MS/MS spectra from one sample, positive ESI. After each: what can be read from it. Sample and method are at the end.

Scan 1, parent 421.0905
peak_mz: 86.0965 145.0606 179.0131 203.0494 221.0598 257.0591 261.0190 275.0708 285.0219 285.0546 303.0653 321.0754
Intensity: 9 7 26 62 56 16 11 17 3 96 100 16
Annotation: Fragments with one fitting formula: 145.0606 C5H9N2O3+, 86.0965 C5H12N+. Tentative formulas, best first: C16H17N6O6S+, score 0.08. Elutes at 1.4 min.

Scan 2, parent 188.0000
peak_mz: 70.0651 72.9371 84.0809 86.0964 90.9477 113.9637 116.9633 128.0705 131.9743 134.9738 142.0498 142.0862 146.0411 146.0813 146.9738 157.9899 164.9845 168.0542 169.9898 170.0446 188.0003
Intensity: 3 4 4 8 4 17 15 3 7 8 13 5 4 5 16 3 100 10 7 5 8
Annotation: Likely inorganic or metal-containing ion. Elutes at 1.4 min.

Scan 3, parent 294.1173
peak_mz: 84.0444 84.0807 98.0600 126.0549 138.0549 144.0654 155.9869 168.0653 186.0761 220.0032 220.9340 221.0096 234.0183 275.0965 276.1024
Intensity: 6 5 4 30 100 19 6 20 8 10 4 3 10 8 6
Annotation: Tentatively N-Acetylmuramic Acid, CC(=O)NC1C(O)OC(CO)C(O)C1OC(C)C(=O)O (C11H19NO8, [M+H]+). Likely class: Organooxygen compounds. Elutes at 1.4 min.
Annotated peaks: m/z 84.0444 C4H6NO+; m/z 84.0807 C5H10N+; m/z 98.0600 C5H8NO+; m/z 126.0549 C6H8NO2+; m/z 138.0549 C7H8NO2+; m/z 144.0654 C6H10NO3+; m/z 168.0653 C8H10NO3+; m/z 186.0761 C8H12NO4+
Ranked candidates for C11H19NO8 [M+H]+: N-Acetylmuramic Acid, CC(=O)NC1C(O)OC(CO)C(O)C1OC(C)C(=O)O, p=0.70; none of these, p=0.30

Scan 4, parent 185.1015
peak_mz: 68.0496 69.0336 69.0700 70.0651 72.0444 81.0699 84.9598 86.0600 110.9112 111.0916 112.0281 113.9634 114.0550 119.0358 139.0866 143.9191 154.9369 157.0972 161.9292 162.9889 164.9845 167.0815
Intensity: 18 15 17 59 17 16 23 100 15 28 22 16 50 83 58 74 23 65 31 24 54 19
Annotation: Fragments with one fitting formula: 157.0972 C7H13N2O2+, 139.0866 C7H11N2O+, 114.0550 C5H8NO2+, 111.0916 C6H11N2+, 86.0600 C4H8NO+, 81.0699 C6H9+, 72.0444 C3H6NO+, 70.0651 C4H8N+, 69.0700 C5H9+, 69.0336 C4H5O+, 68.0496 C4H6N+. Often a marker: 70.0651 (proline immonium); isomers are possible. Elutes at 1.4 min.

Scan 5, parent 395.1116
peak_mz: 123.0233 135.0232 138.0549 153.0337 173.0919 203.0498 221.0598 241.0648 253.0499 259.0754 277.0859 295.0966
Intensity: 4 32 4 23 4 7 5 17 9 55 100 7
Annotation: Tentative formulas, best first: C23H15N4O3+, score 0.41. Elutes at 1.4 min.

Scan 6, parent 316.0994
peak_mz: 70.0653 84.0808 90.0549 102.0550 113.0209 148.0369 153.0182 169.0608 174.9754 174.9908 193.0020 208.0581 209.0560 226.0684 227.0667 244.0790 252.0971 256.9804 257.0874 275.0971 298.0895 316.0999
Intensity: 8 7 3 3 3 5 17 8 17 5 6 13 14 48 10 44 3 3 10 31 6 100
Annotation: Tentatively N-Acetylmuramic Acid, CC(=O)NC1C(O)OC(CO)C(O)C1OC(C)C(=O)O (C11H19NO8, [M+Na]+). Likely class: Organooxygen compounds. Elutes at 1.5 min.
Annotated peaks: m/z 70.0653 C4H8N+; m/z 84.0808 C5H10N+; m/z 90.0549 C3H8NO2+; m/z 102.0550 C4H8NO2+; m/z 113.0209 C3H6NaO3+; m/z 148.0369 C6H7NNaO2+; m/z 153.0182 C7H5O4+; m/z 208.0581 C8H11NNaO4+; m/z 226.0684 C8H13NNaO5+ loss of C3H6O3; m/z 244.0790 C8H15NNaO6+ loss of C3H4O2; m/z 298.0895 C11H17NNaO7+ loss of H2O; m/z 316.0999 C11H19NNaO8+ (precursor)
Ranked candidates for C11H19NO8 [M+Na]+: N-Acetylmuramic Acid, CC(=O)NC1C(O)OC(CO)C(O)C1OC(C)C(=O)O, p=0.58; CC(=O)NC1C(O)OC(CO)C(O)C1OCCC(=O)O, p=0.11; 2-Acetamido-4-O-(1-carboxyethyl)-2-deoxyglucose, CC(=O)NC1C(O)OC(CO)C(OC(C)C(=O)O)C1O, p=0.07; none of these, p=0.24

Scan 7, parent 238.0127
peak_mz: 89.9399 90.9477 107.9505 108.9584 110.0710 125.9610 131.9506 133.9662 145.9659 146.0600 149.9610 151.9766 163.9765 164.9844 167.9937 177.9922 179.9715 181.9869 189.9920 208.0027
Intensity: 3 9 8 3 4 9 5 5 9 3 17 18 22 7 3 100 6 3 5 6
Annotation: Likely inorganic or metal-containing ion. Elutes at 1.5 min.

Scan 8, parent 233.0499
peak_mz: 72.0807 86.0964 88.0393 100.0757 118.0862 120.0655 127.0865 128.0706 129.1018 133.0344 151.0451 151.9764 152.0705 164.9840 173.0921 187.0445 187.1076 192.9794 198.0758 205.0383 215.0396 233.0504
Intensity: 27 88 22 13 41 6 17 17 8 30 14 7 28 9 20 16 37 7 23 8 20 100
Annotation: Losses from the precursor: H2O to 215.0396, CH2O2 to 187.0445. Elutes at 1.5 min.

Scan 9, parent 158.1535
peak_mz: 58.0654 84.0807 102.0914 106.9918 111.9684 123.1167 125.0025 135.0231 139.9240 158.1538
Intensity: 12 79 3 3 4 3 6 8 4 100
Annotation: Tentatively 2,2,6,6-Tetramethyl-4-piperidinol, CC1(C)CC(O)CC(C)(C)N1 (C9H19NO, [M+H]+). This scan alone may not settle the call. Elutes at 1.5 min.
Annotated peaks: m/z 58.0654 C3H8N+; m/z 84.0807 C5H10N+ loss of C4H10O; m/z 123.1167 C9H15+ loss of H2O + NH3; m/z 158.1538 C9H20NO+ (precursor)
Ranked candidates for C9H19NO [M+H]+: 2,2,6,6-Tetramethyl-4-piperidinol, CC1(C)CC(O)CC(C)(C)N1, p=0.58; none of these, p=0.42

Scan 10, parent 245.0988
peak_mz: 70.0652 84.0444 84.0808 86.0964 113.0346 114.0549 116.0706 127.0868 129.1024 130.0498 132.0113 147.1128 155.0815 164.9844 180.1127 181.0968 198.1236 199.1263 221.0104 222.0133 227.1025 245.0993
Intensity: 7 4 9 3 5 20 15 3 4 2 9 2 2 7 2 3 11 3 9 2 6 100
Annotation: No annotation. Elutes at 1.5 min.

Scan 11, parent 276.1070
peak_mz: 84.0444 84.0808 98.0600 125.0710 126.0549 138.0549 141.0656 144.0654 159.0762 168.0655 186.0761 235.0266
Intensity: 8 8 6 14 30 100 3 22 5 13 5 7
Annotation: [M+H-H2O]+ of C11H19NO8, probably N-Acetylmuramic Acid, CC(=O)NC1C(O)OC(CO)C(O)C1OC(C)C(=O)O. Likely class: Organooxygen compounds. Elutes at 1.5 min.
Annotated peaks: m/z 84.0444 C4H6NO+; m/z 84.0808 C5H10N+; m/z 98.0600 C5H8NO+; m/z 126.0549 C6H8NO2+; m/z 138.0549 C7H8NO2+; m/z 144.0654 C6H10NO3+; m/z 168.0655 C8H10NO3+; m/z 186.0761 C8H12NO4+ loss of C3H6O3
Ranked candidates: N-Acetylmuramic Acid, CC(=O)NC1C(O)OC(CO)C(O)C1OC(C)C(=O)O as [M+H-H2O]+, p=0.75; CC(O)=NC1C2OCC(O2)C(O)C1OC(C)C(=O)O as [M+H]+, p=0.13; none of these, p=0.12

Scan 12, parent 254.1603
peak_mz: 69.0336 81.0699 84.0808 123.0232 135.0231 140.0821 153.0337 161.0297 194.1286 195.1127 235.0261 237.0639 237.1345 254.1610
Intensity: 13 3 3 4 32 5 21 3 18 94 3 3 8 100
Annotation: Tentatively Verpacamide A, NC(N)=NCCCC1NC(=O)C2CCCN2C1=O or a related isomer (C11H19N5O2, [M+H]+). Elutes at 1.5 min.
Annotated peaks: m/z 69.0336 C4H5O+; m/z 140.0821 C6H10N3O+; m/z 194.1286 C10H16N3O+ loss of CH4N2O; m/z 195.1127 C10H15N2O2+ loss of CH5N3; m/z 237.1345 C11H17N4O2+ loss of NH3; m/z 254.1610 C11H20N5O2+ (precursor)
Ranked candidates for C11H19N5O2 [M+H]+: Verpacamide A, NC(N)=NCCCC1NC(=O)C2CCCN2C1=O, p=0.54; none of these, p=0.46

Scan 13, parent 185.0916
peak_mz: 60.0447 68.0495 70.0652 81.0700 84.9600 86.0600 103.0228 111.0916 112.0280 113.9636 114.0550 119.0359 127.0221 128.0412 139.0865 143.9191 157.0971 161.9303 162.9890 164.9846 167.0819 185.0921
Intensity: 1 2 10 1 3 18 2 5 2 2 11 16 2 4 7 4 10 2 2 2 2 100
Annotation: Likely formula C8H12N2O3 ([M+H]+, ion C8H13N2O3+). This scan alone may not settle the call. Elutes at 1.5 min.
Annotated peaks: m/z 60.0447 C2H6NO+; m/z 68.0495 C4H6N+; m/z 70.0652 C4H8N+; m/z 81.0700 C6H9+; m/z 86.0600 C4H8NO+ loss of C4H5NO2; m/z 111.0916 C6H11N2+ loss of C2H2O3; m/z 114.0550 C5H8NO2+ loss of C3H5NO; m/z 119.0359 C7H5NO+•; m/z 139.0865 C7H11N2O+ loss of CH2O2; m/z 157.0971 C7H13N2O2+ loss of CO; m/z 167.0819 C8H11N2O2+ loss of H2O; m/z 185.0921 C8H13N2O3+ (precursor)

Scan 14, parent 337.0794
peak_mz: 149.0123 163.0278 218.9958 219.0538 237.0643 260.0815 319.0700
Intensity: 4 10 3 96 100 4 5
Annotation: Tentative formulas, best first: C10H17N4O7S+, score 0.45. Elutes at 1.5 min.

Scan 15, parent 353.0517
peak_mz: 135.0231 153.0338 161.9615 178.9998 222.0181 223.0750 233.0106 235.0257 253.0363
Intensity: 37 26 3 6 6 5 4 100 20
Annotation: Tentative formulas, best first: C14H14N2O7P+, score 0.82; C15H14ClN2O6+, score 0.13. The first would be C14H13N2O7P as [M+H]+. Under C14H14N2O7P+: main product ions: 253.0363 C10H10N2O4P+, 235.0257 C10H8N2O3P+. Elutes at 1.5 min.

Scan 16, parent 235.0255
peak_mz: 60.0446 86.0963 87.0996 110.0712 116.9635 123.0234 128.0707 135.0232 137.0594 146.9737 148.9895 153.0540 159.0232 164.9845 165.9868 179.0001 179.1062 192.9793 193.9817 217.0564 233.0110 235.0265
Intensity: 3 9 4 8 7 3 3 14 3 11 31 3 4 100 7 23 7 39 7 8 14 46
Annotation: Reads as iron adduct ion (FeC7H15O5+). This scan alone may not settle the call. Elutes at 1.6 min.

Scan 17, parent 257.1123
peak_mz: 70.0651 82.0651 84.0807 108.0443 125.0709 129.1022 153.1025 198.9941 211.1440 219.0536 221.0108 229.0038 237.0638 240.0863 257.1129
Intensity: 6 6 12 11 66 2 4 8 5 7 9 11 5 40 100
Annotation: Tentatively 1-(beta-Ribofuranosyl)-1,4-dihydronicotinamide, NC(=O)C1=CN(C2OC(CO)C(O)C2O)C=CC1 (C11H16N2O5, [M+H]+). Elutes at 1.6 min.
Annotated peaks: m/z 70.0651 C4H8N+; m/z 82.0651 C5H8N+; m/z 84.0807 C5H10N+; m/z 108.0443 C6H6NO+; m/z 125.0709 C6H9N2O+; m/z 153.1025 C8H13N2O+; m/z 240.0863 C11H14NO5+ loss of NH3; m/z 257.1129 C11H17N2O5+ (precursor)
Ranked candidates for C11H16N2O5 [M+H]+: 1-(beta-Ribofuranosyl)-1,4-dihydronicotinamide, NC(=O)C1=CN(C2OC(CO)C(O)C2O)C=CC1, p=0.52; NC(=O)C1=CN(C2(O)COC(CO)C2O)C=CC1, p=0.03; none of these, p=0.45

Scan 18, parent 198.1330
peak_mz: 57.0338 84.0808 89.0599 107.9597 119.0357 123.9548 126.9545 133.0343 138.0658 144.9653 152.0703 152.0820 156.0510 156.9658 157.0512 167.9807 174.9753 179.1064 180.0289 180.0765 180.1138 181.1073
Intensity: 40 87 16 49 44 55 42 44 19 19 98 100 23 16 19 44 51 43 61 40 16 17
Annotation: Losses from the precursor: NH3 to 181.1073. Fragments with one fitting formula: 138.0658 C6H8N3O+, 84.0808 C5H10N+. Often a marker: 84.0808 (lysine or pipecolate immonium); isomers are possible. Elutes at 1.6 min.

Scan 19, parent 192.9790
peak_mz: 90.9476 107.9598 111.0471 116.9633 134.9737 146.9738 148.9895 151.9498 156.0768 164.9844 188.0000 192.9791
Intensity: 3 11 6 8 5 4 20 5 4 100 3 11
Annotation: Likely inorganic or metal-containing ion. Elutes at 1.6 min.

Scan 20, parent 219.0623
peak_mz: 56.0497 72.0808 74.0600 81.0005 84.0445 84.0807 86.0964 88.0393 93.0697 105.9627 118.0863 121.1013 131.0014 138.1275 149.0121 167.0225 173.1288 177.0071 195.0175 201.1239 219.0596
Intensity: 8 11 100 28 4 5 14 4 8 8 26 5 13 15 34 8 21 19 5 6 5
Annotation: Fragments with one fitting formula: 93.0697 C7H9+, 86.0964 C5H12N+, 74.0600 C3H8NO+, 72.0808 C4H10N+, 56.0497 C3H6N+. Elutes at 1.6 min.

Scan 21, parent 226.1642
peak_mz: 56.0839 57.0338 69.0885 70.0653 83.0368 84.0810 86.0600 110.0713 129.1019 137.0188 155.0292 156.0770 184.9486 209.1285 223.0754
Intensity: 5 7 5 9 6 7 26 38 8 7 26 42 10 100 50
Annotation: Fragments with one fitting formula: 129.1019 C6H13N2O+, 84.0810 C5H10N+, 70.0653 C4H8N+. Elutes at 1.6 min.

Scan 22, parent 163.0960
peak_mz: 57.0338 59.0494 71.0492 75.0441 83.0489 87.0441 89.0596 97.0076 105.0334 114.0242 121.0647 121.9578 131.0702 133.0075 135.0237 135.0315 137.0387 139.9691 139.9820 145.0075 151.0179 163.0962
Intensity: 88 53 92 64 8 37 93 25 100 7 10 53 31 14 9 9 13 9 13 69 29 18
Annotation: Likely formula C7H14O4 ([M+H]+, ion C7H15O4+). Elutes at 1.6 min.
Annotated peaks: m/z 57.0338 C3H5O+; m/z 59.0494 C3H7O+; m/z 71.0492 C4H7O+ loss of C3H8O3; m/z 75.0441 C3H7O2+ loss of C4H8O2; m/z 83.0489 C5H7O+ loss of C2H8O3; m/z 87.0441 C4H7O2+ loss of C3H8O2; m/z 89.0596 C4H9O2+ loss of C3H6O2; m/z 131.0702 C6H11O3+ loss of CH4O; m/z 163.0962 C7H15O4+ (precursor)

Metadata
Organism: Ursus arctos
Acquired on: Q Exactive
Study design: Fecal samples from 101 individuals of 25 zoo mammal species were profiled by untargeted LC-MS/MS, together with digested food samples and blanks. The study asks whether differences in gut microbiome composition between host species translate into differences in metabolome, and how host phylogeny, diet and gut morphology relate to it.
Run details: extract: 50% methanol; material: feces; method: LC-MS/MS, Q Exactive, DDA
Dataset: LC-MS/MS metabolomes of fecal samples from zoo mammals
